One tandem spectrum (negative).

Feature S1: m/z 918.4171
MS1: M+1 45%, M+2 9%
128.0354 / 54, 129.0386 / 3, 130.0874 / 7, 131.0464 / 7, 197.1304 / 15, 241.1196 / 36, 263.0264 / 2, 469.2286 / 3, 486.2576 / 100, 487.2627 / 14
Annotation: Small ions: 130.0874 C6H12NO2-, 128.0354 C5H6NO3-. Retention 7.0 min. CE 30.

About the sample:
Instrument: Thermo Scientific Q Exactive Plus
